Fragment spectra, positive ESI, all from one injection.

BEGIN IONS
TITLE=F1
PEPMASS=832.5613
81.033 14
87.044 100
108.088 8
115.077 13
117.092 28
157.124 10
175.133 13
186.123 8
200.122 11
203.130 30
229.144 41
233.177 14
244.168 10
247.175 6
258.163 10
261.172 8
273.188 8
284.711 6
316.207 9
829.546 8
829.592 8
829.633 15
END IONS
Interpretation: Fragments with one fitting formula: 117.092 C6H13O2+, 87.044 C4H7O2+. Observed at 553 s.

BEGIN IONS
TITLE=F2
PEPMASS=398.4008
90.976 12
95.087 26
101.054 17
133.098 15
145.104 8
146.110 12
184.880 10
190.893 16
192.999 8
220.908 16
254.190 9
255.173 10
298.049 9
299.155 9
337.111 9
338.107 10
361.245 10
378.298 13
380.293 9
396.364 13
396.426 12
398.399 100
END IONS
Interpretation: Ion formula probably C25H52NO2+. A better scan would help confirm this. Observed at 554 s.

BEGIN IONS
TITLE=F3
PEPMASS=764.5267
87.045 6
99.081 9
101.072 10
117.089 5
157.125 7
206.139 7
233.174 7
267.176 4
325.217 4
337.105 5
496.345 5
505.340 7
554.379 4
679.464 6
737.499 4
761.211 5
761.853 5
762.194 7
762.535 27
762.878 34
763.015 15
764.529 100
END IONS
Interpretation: Fragments with one fitting formula: 99.081 C6H11O+, 87.045 C4H7O2+. Observed at 554 s.

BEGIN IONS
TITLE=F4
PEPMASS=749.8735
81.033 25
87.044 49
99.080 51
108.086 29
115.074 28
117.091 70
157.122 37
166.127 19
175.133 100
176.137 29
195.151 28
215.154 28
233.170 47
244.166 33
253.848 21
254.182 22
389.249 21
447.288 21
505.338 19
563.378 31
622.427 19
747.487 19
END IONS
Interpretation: Fragments with one fitting formula: 99.080 C6H11O+, 87.044 C4H7O2+. Observed at 555 s.

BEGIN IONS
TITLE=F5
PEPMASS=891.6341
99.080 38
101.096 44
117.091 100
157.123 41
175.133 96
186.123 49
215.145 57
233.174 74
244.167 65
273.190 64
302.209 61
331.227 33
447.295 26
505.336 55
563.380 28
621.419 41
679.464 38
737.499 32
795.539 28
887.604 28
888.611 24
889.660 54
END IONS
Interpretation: Fragments with one fitting formula: 157.123 C9H17O2+, 117.091 C6H13O2+. Observed at 558 s.

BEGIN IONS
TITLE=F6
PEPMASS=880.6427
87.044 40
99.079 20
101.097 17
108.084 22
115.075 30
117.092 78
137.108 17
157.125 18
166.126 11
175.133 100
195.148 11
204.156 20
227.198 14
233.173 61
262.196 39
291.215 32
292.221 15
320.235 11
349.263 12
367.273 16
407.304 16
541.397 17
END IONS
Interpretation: Fragments with one fitting formula: 137.108 C8H13N2+, 117.092 C6H13O2+, 115.075 C6H11O2+, 101.097 C6H13O+, 87.044 C4H7O2+. Observed at 558 s.

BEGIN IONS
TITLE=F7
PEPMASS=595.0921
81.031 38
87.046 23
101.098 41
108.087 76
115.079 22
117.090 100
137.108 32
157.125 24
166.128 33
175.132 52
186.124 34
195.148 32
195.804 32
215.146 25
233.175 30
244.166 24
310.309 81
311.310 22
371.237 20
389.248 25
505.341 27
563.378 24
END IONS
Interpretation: Unassigned. Observed at 559 s.

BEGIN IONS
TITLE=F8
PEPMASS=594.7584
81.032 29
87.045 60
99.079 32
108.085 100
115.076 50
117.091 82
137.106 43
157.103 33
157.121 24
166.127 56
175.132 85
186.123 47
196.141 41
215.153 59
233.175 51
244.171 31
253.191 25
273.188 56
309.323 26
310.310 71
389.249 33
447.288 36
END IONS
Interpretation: Fragments with one fitting formula: 137.106 C8H13N2+, 115.076 C6H11O2+. Observed at 560 s.

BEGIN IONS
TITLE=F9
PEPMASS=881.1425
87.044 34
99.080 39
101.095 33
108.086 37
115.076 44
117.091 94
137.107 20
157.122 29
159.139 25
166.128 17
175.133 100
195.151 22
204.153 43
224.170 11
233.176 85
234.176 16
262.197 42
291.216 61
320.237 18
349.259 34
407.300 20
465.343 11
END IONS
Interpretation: Fragments with one fitting formula: 137.107 C8H13N2+, 115.076 C6H11O2+, 87.044 C4H7O2+. Observed at 561 s.

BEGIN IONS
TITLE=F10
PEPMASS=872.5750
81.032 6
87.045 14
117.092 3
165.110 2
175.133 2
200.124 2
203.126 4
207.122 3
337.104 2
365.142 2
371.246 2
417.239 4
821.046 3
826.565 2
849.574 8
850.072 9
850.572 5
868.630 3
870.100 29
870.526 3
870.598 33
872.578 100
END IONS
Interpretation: Fragments with one fitting formula: 117.092 C6H13O2+, 87.045 C4H7O2+. Observed at 563 s.

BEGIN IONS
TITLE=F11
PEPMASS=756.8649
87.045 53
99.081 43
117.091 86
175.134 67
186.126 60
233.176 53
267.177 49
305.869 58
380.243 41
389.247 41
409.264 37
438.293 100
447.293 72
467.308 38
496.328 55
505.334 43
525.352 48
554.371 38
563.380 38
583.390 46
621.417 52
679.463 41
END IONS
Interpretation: Fragments with one fitting formula: 117.091 C6H13O2+, 99.081 C6H11O+. Observed at 563 s.

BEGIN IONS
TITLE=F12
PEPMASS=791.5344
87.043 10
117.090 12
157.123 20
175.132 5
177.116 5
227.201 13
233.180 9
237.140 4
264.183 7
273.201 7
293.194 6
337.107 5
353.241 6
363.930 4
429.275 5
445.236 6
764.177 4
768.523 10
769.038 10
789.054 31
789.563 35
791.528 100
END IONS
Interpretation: Fragments with one fitting formula: 157.123 C9H17O2+. Observed at 566 s.

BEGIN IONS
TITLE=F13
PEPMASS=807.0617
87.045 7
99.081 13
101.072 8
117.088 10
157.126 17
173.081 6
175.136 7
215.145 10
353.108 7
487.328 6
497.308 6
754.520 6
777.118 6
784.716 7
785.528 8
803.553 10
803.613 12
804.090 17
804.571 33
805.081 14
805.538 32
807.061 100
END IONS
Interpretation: Fragments with one fitting formula: 99.081 C6H11O+, 87.045 C4H7O2+. Observed at 566 s.

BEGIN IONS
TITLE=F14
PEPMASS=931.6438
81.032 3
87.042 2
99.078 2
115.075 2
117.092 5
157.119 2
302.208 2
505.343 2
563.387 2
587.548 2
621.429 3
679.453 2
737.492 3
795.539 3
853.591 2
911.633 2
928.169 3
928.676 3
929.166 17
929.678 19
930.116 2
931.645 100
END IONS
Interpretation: Neutral losses: HF to 911.633. Fragments with one fitting formula: 117.092 C6H13O2+. Observed at 568 s.

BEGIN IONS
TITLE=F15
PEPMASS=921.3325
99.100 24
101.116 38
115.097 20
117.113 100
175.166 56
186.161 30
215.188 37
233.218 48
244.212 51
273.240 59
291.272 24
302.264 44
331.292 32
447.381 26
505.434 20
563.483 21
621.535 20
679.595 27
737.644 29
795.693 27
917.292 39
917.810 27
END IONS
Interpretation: Fragments with one fitting formula: 117.113 C4H13N4+, 115.097 C4H11N4+. Observed at 571 s.

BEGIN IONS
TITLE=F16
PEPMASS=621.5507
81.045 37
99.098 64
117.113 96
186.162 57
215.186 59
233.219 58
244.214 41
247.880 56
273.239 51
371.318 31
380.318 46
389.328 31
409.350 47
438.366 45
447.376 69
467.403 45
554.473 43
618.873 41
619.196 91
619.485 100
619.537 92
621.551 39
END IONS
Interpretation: Fragments with one fitting formula: 117.113 C4H13N4+, 81.045 C4H5N2+. Observed at 571 s.

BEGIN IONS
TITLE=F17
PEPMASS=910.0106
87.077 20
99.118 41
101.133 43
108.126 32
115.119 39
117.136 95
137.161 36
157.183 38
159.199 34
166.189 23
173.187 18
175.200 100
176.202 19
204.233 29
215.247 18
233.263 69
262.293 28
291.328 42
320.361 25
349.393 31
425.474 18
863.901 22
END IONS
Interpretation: Fragments with one fitting formula: 101.133 C7H17+. Observed at 574 s.

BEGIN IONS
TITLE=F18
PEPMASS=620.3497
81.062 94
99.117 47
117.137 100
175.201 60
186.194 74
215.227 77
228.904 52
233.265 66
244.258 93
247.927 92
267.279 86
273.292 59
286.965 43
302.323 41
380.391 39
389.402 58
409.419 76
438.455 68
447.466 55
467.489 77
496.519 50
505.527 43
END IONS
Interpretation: Fragments with one fitting formula: 99.117 C7H15+. Observed at 576 s.

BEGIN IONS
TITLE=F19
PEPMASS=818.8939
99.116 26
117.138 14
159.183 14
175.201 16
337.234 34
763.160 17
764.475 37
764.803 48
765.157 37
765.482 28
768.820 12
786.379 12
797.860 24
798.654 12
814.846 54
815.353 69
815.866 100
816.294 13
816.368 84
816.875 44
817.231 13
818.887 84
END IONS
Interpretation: Fragments with one fitting formula: 117.138 C6H17N2+, 99.116 C7H15+. Observed at 577 s.

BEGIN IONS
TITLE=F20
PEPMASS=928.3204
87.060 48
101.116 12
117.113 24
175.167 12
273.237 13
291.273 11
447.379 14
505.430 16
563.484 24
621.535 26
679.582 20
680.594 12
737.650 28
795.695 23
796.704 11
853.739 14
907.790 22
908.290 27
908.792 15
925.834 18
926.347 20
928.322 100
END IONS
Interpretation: Fragments with one fitting formula: 117.113 C4H13N4+. Observed at 579 s.

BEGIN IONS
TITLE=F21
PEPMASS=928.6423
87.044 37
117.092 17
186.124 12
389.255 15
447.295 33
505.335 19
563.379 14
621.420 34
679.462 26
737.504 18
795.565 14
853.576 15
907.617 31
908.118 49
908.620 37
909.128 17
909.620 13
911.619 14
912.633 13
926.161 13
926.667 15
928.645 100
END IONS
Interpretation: Fragments with one fitting formula: 117.092 C6H13O2+, 87.044 C4H7O2+. Observed at 581 s.

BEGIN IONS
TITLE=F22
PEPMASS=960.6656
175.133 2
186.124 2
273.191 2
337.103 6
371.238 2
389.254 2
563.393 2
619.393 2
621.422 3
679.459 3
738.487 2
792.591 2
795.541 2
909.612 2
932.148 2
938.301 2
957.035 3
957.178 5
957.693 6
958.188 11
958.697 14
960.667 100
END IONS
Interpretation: Not annotated. Observed at 581 s.

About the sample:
Species: Homo sapiens
Acquired on: maXis
Material: feces
Project: Danone fermentation study
Accession: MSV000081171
